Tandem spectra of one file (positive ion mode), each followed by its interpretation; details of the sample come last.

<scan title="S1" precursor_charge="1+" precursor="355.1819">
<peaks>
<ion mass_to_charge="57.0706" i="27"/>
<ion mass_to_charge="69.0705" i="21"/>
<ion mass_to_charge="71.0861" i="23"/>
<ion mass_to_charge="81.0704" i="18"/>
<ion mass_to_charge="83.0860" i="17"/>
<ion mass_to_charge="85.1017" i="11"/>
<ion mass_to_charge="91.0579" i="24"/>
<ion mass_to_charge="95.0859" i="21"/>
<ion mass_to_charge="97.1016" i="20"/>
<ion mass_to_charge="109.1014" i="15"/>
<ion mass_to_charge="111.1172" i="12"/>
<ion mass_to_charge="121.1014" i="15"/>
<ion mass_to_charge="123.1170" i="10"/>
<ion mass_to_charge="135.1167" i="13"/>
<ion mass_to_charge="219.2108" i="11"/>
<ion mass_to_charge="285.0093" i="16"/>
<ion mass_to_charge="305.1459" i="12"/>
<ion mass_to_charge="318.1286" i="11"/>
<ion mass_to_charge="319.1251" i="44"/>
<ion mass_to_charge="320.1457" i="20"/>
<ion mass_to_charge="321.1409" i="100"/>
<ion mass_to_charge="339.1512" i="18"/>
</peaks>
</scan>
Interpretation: Neutral losses: H2O + NH3 to 320.1457. Small ions: 135.1167 C10H15+, 123.1170 C9H15+, 121.1014 C9H13+, 111.1172 C8H15+, 109.1014 C8H13+, 97.1016 C7H13+, 95.0859 C7H11+, 85.1017 C6H13+, 83.0860 C6H11+, 81.0704 C6H9+, 71.0861 C5H11+, 69.0705 C5H9+. It comes off at 1947 s.

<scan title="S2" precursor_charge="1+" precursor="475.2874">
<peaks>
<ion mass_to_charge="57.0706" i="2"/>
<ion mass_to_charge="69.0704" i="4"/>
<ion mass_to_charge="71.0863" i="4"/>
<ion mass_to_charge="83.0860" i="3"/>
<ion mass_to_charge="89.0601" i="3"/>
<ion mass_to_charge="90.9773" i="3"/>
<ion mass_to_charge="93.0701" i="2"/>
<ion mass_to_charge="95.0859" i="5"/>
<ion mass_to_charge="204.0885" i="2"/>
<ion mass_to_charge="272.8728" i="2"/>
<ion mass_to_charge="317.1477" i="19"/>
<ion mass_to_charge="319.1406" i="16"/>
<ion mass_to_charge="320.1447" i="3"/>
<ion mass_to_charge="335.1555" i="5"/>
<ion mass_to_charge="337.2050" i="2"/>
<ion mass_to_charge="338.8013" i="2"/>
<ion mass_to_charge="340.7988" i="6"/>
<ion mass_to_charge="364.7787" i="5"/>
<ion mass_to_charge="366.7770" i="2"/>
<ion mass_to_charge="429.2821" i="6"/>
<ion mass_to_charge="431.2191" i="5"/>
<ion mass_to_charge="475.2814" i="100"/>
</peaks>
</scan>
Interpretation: Small ions: 95.0859 C7H11+, 93.0701 C7H9+, 89.0601 C4H9O2+, 83.0860 C6H11+, 71.0863 C5H11+, 69.0704 C5H9+. Possible markers: 89.0601 (polyethylene glycol unit). It comes off at 1948 s.

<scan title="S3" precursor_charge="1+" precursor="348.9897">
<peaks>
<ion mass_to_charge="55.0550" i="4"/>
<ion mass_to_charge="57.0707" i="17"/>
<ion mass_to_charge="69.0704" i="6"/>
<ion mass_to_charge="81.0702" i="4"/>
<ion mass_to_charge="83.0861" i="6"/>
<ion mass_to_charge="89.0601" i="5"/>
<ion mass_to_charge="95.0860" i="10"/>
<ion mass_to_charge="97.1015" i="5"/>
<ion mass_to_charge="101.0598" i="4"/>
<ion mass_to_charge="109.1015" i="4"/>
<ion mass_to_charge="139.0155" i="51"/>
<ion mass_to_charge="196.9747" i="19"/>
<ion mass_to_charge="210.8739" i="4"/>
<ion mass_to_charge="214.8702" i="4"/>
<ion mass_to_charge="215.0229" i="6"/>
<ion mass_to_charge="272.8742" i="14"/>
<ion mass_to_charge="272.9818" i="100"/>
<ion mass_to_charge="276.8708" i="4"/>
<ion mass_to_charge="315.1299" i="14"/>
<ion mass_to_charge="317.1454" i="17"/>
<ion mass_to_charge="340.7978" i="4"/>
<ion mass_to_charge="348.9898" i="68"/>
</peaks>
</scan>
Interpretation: Ion formula C9H18Cl3NaO4P+; adduct and structure open. It comes off at 1952 s.

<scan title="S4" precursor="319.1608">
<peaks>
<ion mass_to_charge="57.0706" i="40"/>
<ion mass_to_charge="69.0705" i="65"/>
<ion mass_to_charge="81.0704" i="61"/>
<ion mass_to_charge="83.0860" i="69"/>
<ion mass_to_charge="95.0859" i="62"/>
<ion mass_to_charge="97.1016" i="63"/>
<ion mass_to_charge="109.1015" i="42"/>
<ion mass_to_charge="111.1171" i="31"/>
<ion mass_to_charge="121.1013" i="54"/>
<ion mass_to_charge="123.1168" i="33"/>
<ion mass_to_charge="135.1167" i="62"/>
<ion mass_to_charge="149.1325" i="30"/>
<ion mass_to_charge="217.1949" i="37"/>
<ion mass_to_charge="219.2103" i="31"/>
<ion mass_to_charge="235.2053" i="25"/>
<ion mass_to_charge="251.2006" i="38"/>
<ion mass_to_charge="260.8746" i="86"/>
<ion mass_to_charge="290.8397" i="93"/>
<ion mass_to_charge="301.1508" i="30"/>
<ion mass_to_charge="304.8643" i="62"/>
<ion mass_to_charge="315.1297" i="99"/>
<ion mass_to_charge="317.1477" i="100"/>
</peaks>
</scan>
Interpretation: Neutral losses: H2O to 301.1508. Small ions: 135.1167 C10H15+, 111.1171 C8H15+, 109.1015 C8H13+, 97.1016 C7H13+, 95.0859 C7H11+, 83.0860 C6H11+, 81.0704 C6H9+, 69.0705 C5H9+. It comes off at 1954 s.

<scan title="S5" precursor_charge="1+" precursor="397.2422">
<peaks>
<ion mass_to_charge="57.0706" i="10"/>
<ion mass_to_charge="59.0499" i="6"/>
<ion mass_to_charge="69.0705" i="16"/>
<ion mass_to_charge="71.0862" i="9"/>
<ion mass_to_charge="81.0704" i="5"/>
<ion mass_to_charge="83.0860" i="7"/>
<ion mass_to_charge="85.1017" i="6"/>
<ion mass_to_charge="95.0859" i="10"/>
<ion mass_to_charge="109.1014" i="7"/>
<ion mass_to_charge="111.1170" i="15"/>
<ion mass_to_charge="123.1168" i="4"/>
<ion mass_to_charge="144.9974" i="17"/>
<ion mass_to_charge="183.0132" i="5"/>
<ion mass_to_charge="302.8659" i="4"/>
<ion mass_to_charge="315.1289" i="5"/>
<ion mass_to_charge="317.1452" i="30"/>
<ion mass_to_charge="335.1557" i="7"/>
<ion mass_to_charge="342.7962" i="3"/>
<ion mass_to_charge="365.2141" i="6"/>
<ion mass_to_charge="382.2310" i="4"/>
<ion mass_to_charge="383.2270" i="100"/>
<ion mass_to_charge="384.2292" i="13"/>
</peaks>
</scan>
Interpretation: Small ions: 111.1170 C8H15+, 109.1014 C8H13+, 95.0859 C7H11+, 85.1017 C6H13+, 83.0860 C6H11+, 71.0862 C5H11+, 69.0705 C5H9+. It comes off at 1954 s.

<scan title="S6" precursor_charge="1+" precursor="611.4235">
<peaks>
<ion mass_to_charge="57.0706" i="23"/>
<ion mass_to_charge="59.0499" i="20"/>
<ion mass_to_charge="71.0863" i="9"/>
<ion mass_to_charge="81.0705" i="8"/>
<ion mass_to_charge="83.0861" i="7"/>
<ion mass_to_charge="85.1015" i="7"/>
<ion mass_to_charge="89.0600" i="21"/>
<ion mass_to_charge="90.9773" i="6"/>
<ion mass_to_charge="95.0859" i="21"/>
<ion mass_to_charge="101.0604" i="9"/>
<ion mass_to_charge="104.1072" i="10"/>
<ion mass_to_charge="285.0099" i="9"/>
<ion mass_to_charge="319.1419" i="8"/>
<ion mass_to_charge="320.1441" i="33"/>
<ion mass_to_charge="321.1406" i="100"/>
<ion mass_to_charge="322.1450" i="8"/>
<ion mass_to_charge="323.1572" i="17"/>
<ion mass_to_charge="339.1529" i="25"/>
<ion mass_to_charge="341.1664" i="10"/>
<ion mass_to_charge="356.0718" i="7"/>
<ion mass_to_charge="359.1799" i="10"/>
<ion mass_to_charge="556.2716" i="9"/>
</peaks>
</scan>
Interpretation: Small ions: 104.1072 C5H14NO+, 101.0604 C5H9O2+, 95.0859 C7H11+, 89.0600 C4H9O2+, 85.1015 C6H13+, 83.0861 C6H11+, 81.0705 C6H9+, 71.0863 C5H11+. Possible markers: 89.0600 (polyethylene glycol unit). It comes off at 1958 s.

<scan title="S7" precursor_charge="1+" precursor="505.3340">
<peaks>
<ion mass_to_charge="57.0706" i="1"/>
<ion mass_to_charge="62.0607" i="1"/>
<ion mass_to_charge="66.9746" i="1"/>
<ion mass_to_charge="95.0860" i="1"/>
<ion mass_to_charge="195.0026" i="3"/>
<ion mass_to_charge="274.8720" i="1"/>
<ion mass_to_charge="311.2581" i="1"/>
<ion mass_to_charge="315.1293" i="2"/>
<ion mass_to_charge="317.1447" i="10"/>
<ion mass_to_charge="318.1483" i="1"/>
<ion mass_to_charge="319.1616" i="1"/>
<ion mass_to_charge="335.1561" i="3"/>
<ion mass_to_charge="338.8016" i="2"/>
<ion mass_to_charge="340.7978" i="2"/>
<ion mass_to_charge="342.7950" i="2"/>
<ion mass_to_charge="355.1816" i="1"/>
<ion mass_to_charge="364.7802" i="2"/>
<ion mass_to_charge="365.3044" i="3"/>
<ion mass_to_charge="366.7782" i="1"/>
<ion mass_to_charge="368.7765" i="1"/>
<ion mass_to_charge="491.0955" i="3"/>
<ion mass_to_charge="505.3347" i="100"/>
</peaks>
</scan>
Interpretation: Tentative composition C24H50NaO9+. This ion alone may not settle the call. It comes off at 1958 s.

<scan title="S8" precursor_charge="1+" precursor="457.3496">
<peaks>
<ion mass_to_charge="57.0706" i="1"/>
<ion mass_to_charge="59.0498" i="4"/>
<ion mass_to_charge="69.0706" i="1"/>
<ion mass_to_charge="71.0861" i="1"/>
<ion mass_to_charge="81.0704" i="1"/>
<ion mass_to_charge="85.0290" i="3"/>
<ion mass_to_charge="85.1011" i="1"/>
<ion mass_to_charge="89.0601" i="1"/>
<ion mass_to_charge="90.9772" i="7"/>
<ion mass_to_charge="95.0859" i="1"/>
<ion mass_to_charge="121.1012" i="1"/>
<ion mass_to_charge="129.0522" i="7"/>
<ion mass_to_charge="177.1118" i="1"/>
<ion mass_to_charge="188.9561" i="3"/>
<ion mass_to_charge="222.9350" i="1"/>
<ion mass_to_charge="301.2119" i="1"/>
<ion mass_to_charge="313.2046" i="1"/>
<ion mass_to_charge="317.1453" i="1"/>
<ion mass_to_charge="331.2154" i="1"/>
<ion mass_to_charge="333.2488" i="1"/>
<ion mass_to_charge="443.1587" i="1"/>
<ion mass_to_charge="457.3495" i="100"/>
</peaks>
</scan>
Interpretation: Tentative composition C24H50NaO6+. Confidence 0.63. It comes off at 1959 s.
Annotated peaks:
  457.3495 = C24H50NaO6+ (precursor)
  129.0522 = C4H10NaO3+
  121.1012 = C9H13+
  95.0859 = C7H11+
  85.1011 = C6H13+
  85.0290 = C4H5O2+
  81.0704 = C6H9+
  71.0861 = C5H11+
  69.0706 = C5H9+
  59.0498 = C3H7O+
  57.0706 = C4H9+

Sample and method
Sample origin: Bathymodiolus brooksi
Acquired on: Q Exactive
Preparation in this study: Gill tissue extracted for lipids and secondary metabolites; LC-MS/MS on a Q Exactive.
Sample metadata: material: gill tissue
Project: Bathymodiolus comp
Tags: metabolomics
